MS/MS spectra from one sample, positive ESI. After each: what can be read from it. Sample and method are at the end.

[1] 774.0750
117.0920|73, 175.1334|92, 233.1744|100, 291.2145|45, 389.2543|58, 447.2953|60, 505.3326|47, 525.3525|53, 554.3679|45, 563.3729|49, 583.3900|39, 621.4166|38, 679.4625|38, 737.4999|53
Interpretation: Unknown. Eluted at 11.9 min.

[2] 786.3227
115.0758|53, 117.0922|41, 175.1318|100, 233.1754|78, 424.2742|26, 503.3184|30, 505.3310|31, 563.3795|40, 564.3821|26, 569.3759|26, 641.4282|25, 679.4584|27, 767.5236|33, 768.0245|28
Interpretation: Small ions: 115.0758 C6H11O2+. Eluted at 11.5 min.

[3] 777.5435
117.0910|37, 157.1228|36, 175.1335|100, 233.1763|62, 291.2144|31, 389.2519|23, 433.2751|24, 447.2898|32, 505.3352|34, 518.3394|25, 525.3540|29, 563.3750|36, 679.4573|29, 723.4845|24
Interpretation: Small ions: 157.1228 C9H17O2+, 117.0910 C6H13O2+. Eluted at 11.8 min.

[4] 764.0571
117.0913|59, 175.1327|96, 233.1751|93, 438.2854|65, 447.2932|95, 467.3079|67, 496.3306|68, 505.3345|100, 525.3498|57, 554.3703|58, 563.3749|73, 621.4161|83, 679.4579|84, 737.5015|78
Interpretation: Small ions: 117.0913 C6H13O2+. Eluted at 11.7 min.

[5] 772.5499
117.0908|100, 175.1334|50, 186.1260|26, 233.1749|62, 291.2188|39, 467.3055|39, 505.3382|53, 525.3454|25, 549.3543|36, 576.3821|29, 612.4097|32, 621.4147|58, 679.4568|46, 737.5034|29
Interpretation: Small ions: 117.0908 C6H13O2+. Eluted at 11.6 min.

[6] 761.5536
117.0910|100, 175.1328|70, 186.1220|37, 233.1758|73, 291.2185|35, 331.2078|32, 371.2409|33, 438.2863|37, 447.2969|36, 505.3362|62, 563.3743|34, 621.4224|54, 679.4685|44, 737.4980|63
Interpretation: Small ions: 117.0910 C6H13O2+. Eluted at 11.3 min.

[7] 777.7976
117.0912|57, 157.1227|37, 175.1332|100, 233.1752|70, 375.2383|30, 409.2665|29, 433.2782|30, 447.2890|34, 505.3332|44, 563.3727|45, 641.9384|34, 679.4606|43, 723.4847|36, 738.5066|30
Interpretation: Small ions: 157.1227 C9H17O2+, 117.0912 C6H13O2+. Eluted at 11.7 min.

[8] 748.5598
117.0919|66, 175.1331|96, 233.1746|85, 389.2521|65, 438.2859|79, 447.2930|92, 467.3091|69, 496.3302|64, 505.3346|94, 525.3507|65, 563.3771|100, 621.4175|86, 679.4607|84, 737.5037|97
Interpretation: No annotation. Eluted at 11.2 min.

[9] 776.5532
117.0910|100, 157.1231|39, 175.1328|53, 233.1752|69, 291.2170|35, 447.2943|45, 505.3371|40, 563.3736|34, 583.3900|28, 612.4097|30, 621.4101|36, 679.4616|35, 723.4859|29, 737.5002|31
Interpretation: Small ions: 157.1231 C9H17O2+, 117.0910 C6H13O2+. Eluted at 11.9 min.

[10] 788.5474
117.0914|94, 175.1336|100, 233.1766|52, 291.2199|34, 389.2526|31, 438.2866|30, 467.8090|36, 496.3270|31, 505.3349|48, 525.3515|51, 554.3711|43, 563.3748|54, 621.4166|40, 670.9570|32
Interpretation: Small ions: 117.0914 C6H13O2+. Eluted at 11.1 min.

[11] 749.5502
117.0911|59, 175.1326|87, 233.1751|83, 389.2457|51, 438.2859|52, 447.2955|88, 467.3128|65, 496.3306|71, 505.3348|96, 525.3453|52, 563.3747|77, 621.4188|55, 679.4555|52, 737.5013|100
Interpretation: Small ions: 117.0911 C6H13O2+. Eluted at 11.6 min.

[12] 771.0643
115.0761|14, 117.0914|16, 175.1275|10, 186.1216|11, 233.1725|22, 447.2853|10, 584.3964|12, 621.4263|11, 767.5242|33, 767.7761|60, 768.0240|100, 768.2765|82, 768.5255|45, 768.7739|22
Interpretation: Small ions: 117.0914 C6H13O2+, 115.0761 C6H11O2+. Eluted at 11.8 min.

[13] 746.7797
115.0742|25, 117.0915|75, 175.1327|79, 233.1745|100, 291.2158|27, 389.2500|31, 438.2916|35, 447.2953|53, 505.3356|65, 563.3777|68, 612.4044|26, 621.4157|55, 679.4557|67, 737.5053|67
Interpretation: Small ions: 117.0915 C6H13O2+. Eluted at 11.5 min.

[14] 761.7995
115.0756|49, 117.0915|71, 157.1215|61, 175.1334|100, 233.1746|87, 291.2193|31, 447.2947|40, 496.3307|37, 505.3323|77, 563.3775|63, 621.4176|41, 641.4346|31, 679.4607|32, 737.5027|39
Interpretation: Small ions: 117.0915 C6H13O2+, 115.0756 C6H11O2+. Eluted at 11.4 min.

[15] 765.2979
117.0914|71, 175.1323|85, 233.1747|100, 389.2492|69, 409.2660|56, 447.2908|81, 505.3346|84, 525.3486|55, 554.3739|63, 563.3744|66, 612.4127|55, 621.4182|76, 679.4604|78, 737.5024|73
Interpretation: Small ions: 117.0914 C6H13O2+. Eluted at 11.6 min.

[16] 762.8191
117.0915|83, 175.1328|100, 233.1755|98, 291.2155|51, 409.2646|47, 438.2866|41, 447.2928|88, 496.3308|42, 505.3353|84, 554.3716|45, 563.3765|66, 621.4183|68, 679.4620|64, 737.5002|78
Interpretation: Small ions: 117.0915 C6H13O2+. Eluted at 11.8 min.

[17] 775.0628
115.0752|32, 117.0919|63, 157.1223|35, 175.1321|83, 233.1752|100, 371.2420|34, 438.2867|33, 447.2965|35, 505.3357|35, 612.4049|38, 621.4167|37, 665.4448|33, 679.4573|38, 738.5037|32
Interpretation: Small ions: 157.1223 C9H17O2+, 115.0752 C6H11O2+. Eluted at 11.7 min.

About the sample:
Organism or sample type: Mus musculus
Acquired on: impact
Method: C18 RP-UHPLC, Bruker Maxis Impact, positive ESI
Extract: methanol-water (1:1)
Health: healthy
Material: caecum tissue
Dataset: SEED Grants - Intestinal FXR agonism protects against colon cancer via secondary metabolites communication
Tags: SEED Grants, Mouse, GNPS, Metabolomics
